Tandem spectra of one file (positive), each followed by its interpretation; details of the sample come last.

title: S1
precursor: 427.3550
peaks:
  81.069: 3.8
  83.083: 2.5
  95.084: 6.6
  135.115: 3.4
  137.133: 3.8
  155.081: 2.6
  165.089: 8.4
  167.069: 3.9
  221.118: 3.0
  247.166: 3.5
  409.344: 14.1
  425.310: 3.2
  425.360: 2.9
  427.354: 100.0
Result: The ion is C29H47O2+. Retention 673 s.

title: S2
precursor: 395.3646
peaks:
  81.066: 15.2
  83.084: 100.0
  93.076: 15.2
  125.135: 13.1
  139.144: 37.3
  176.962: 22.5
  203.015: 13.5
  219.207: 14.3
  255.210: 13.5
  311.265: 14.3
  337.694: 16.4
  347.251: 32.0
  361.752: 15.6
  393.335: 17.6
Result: By mass alone: 83.084 C6H11+. Retention 666 s.

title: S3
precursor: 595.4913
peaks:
  81.071: 9.8
  95.085: 11.7  # C7H11+
  109.101: 10.9  # C8H13+
  123.117: 16.8  # C9H15+
  135.116: 13.5  # C10H15+
  279.228: 22.3  # C18H31O2+
  297.239: 35.6  # C18H33O3+
  541.463: 10.7
  559.471: 32.3  # C36H63O4+
  560.476: 17.7  # C36H64O4+•
  577.485: 100.0
  578.483: 30.4  # C36H66O5+•
  593.453: 9.8
  595.493: 18.8  # C36H67O6+ (precursor)
Result: C36H67O6+; most likely C36H66O6 as [M+H]+. No structure assigned. Retention 677 s.

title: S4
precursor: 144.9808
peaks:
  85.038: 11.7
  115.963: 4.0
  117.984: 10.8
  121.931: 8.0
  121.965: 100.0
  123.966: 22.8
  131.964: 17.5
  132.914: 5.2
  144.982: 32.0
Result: Likely inorganic or metal-containing ion. Retention 675 s.

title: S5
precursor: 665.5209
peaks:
  294.273: 6.8
  312.285: 5.8  # C19H38NO2+
  313.292: 3.2
  506.493: 8.7
  522.490: 27.4
  523.484: 11.9
  524.502: 100.0  # C33H66NO3+
  525.505: 42.1
  526.507: 7.1
  661.500: 6.6
  662.504: 29.9
  663.410: 3.6
  663.511: 58.6
  665.520: 40.3  # C35H74N2O7P+ (precursor)
Result: A weak lead: PE-Cer 33:0;O3, C35H73N2O7P, [M+H]+. Retention 663 s.

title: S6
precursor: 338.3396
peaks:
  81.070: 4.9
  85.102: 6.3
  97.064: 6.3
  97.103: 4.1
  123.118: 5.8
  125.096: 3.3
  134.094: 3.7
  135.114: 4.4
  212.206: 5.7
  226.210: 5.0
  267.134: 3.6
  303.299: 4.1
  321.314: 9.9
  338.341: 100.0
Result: Likely the lipid FA 22:1 amide (C22H43NO, [M+H]+). Retention 691 s.

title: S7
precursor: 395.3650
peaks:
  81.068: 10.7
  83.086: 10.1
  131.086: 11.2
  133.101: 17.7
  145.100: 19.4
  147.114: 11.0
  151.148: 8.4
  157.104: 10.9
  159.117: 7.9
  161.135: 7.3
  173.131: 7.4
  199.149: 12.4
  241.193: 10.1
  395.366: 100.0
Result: Tentative composition C29H47+. Retention 690 s.

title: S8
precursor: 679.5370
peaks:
  161.135: 8.0
  184.072: 23.1  # C5H15NO4P+
  185.078: 11.7
  312.287: 7.4  # C19H38NO2+
  350.176: 7.8
  536.500: 13.8  # C34H66NO3+
  538.521: 100.0
  539.523: 27.4
  663.661: 7.6
  676.517: 7.2
  677.377: 11.3
  677.484: 19.4
  677.516: 22.3
  679.527: 37.9  # C36H76N2O7P+ (precursor)
Result: Tentative composition C36H76N2O7P+. Retention 679 s.

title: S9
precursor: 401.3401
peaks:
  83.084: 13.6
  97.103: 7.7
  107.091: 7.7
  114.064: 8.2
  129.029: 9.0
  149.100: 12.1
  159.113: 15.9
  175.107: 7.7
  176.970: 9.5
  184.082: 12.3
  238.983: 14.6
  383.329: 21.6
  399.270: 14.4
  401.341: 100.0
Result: The ion is C27H45O2+. Retention 665 s.

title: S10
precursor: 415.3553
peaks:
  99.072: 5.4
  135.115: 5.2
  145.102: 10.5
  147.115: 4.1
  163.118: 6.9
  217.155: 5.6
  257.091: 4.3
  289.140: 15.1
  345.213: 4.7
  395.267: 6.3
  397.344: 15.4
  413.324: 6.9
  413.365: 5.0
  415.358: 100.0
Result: Tentative composition C28H47O2+. Retention 686 s.

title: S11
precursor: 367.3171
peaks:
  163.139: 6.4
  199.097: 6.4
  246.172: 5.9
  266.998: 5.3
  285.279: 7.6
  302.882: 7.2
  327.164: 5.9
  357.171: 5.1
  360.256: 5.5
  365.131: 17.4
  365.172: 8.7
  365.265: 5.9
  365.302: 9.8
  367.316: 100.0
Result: Tentative composition C21H44NaO3+. A better scan would help confirm this. Retention 676 s.

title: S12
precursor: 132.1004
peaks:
  78.999: 8.9
  79.996: 6.6
  86.097: 82.5  # C5H12N+
  89.012: 8.3
  93.999: 8.0
  97.004: 7.2
  100.012: 8.9
  115.967: 11.8
  118.023: 3.7
  120.026: 8.3
  121.969: 11.5
  127.026: 7.2
  132.101: 100.0  # C6H14NO2+ (precursor)
Result: [M+H]+ of C6H13NO2; a weak lead is Leucine, CC(C)CC(N)C(=O)O or something close to it. Class: Carboxylic acids and derivatives. A better scan would help confirm this. Retention 677 s.
Ranked candidates for C6H13NO2 [M+H]+: Leucine, CC(C)CC(N)C(=O)O 0.59; Isoleucine, CCC(C)C(N)C(=O)O 0.05; none of these 0.36

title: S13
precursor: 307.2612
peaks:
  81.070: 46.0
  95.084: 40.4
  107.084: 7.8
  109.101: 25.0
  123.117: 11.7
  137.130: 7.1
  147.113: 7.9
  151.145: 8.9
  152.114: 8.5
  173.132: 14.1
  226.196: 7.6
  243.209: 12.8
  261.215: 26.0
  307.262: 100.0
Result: A weak lead: FA 18:3 ethyl ester, C20H34O2, [M+H]+. Retention 669 s.

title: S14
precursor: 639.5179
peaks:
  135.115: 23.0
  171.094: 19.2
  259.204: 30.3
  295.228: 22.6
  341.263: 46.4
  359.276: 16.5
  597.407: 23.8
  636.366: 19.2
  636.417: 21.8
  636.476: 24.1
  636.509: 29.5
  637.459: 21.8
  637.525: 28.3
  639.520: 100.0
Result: No confident match or formula. Retention 662 s.

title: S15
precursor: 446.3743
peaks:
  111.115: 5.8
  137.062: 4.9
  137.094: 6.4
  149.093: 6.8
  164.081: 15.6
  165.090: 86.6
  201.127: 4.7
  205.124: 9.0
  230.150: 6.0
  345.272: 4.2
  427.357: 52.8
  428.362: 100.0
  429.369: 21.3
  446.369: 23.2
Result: Neutral losses: H2O to 428.362. By mass alone: 111.115 C8H15+. Candidate ion formulas, none certain: C25H53NO3P+, score 0.17. Retention 667 s.

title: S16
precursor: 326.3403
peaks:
  116.114: 0.9
  140.983: 0.9
  214.225: 0.9
  215.893: 0.9
  218.155: 1.2
  251.904: 1.0
  256.235: 0.9
  256.263: 18.1  # C16H34NO+
  257.267: 1.0
  261.890: 1.0
  270.127: 0.8
  285.280: 2.5
  307.266: 0.9
  326.340: 100.0  # C21H44NO+ (precursor)
Result: [M+H]+ of C21H43NO; probably amylamine-C16:0, CCCCCCCCCCCCCCCC(=O)NCCCCC or a near isomer. Retention 675 s.
Ranked candidates for C21H43NO [M+H]+: amylamine-C16:0, CCCCCCCCCCCCCCCC(=O)NCCCCC 0.10; none of these 0.90

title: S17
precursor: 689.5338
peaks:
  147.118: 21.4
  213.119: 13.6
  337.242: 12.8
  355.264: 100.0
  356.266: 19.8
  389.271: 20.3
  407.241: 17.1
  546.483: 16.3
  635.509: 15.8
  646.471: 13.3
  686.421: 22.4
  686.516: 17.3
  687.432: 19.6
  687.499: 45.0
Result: Tentative composition C42H73O7+. A better scan would help confirm this. Retention 662 s.

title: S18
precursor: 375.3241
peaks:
  95.052: 5.0
  123.043: 80.2  # C7H7O2+
  124.048: 15.0
  127.143: 5.3
  164.900: 4.6
  176.974: 4.6
  198.094: 4.6
  202.922: 4.3
  236.980: 5.8
  246.062: 4.6
  249.188: 5.8
  353.221: 6.6
  356.183: 4.7
  375.321: 100.0  # C25H43O2+ (precursor)
Result: Tentative composition C25H43O2+. A better scan would help confirm this. Retention 689 s.

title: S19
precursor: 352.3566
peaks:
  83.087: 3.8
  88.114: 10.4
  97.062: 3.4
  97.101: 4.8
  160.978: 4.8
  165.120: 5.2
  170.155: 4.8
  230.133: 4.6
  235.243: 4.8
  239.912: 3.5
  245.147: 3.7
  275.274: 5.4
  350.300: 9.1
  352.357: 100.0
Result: Tentative composition C23H46NO+. A better scan would help confirm this. Retention 685 s.

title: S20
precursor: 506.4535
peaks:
  85.100: 5.1  # C6H13+
  117.032: 3.6
  137.059: 89.6  # C8H9O2+
  145.025: 4.2
  177.052: 31.6
  178.056: 6.8
  347.257: 5.5
  348.199: 4.3
  392.233: 4.2
  394.314: 4.0
  445.403: 100.0  # C30H53O2+
  446.404: 21.5
  503.359: 5.2
  504.472: 3.8
Result: Tentative composition C32H60NO3+. Retention 666 s.

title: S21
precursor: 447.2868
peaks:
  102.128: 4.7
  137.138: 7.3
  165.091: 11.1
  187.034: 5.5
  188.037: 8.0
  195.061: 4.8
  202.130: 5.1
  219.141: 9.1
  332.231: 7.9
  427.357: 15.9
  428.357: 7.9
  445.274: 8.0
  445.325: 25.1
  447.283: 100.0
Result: Tentative composition C28H40NaO3+. This ion alone may not settle the call. Retention 674 s.

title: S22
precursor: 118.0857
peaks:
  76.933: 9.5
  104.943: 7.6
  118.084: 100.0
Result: Tentative composition C5H12NO2+. A better scan would help confirm this. Retention 679 s.

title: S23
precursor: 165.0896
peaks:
  85.090: 2.2
  105.075: 2.1
  107.061: 2.1
  118.969: 1.9
  119.080: 2.6
  120.081: 1.5
  121.068: 2.3
  121.086: 2.3
  125.085: 2.6
  128.095: 1.7
  129.975: 2.1
  137.096: 21.2  # C9H13O+
  138.099: 5.7
  165.090: 100.0  # C10H13O2+ (precursor)
Result: Tentative composition C10H13O2+. May be an in-source fragment. Retention 667 s.

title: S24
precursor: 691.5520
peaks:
  199.154: 9.7
  213.158: 9.2
  247.166: 10.9  # C16H23O2+
  255.208: 11.4  # C19H27+
  283.262: 8.5  # C18H35O2+
  337.252: 42.5  # C24H33O+
  355.262: 100.0  # C24H35O2+
  356.265: 32.3
  373.270: 98.9  # C24H37O3+
  374.274: 25.6
  391.242: 10.0
  391.281: 18.3  # C24H39O4+
  689.487: 24.7
  689.535: 14.9
Result: Tentative composition C42H75O7+. A better scan would help confirm this. Retention 685 s.

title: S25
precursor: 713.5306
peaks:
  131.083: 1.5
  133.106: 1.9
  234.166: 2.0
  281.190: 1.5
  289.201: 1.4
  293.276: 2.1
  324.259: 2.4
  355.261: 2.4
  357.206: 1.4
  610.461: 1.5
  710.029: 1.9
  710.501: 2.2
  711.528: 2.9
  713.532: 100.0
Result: Tentative composition C42H74NaO7+. This ion alone may not settle the call. Retention 688 s.

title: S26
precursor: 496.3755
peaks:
  83.086: 4.3  # C6H11+
  184.073: 8.8
  202.118: 4.9
  214.124: 5.0
  215.128: 6.2  # C14H17NO+•
  228.135: 11.5
  255.204: 6.8
  300.230: 39.3  # C20H30NO+
  301.230: 15.6
  435.374: 4.0
  480.344: 8.8  # C31H46NO3+
  482.362: 4.2  # C31H48NO3+
  494.363: 4.2
  496.376: 100.0  # C32H50NO3+ (precursor)
Result: Tentative composition C32H50NO3+. A better scan would help confirm this. Retention 662 s.

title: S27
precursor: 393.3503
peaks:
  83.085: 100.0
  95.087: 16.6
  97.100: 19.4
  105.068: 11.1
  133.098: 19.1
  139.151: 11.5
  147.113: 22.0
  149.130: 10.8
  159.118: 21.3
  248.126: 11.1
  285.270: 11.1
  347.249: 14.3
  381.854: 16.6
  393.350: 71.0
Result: By mass alone: 97.100 C7H13+, 83.085 C6H11+. Candidate ion formulas, none certain: C29H45+, score 0.23. Retention 680 s.

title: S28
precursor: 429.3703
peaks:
  97.100: 2.2
  137.094: 1.8
  163.073: 1.8
  165.089: 100.0  # C10H13O2+
  166.092: 13.3
  173.093: 1.3
  179.106: 4.0
  205.119: 4.6
  409.345: 9.5
  410.294: 1.5
  410.346: 4.8
  427.299: 3.7
  427.356: 11.0
  429.370: 11.0  # C29H49O2+ (precursor)
Result: C29H49O2+; most likely C29H48O2 as [M+H]+. No structure assigned. Retention 666 s.
Ranked candidates for C29H48O2 [M+H]+: Cc1c(C)c2c(c(C)c1O)CCC(C)(C=CCC(C)CCCC(C)CCCC(C)C)O2 0.19; Cc1c(C)c2c(c(C)c1O)CCC(C)(CCCC(C)CCCC(C)CCC1CC1C)O2 0.05; C=C(C)C(CCC(C)CCCC(C)C)CCC1(C)CCc2c(C)c(O)c(C)c(C)c2O1 0.04; CCCCCCCCCCCCCC=CCC1(C)CCc2c(C)c(O)c(C)c(C)c2O1 0.03; none of these 0.69

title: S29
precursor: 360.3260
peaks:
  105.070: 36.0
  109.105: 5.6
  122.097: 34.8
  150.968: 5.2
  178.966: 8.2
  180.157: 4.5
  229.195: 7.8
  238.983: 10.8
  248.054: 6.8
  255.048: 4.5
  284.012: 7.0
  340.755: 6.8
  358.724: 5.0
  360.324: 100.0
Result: C24H42NO+; most likely C24H41NO as [M+H]+. No structure assigned. Retention 665 s.

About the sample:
Organism: Mus musculus
MS platform: maXis
Extract: ethanol-water (9:1)
Strain: C57Bl/6
Genotype: wild type
Method: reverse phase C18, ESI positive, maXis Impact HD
Material: feces
Treatment: normal chow diet
Antibiotics: none
Time: 6 months
Dataset: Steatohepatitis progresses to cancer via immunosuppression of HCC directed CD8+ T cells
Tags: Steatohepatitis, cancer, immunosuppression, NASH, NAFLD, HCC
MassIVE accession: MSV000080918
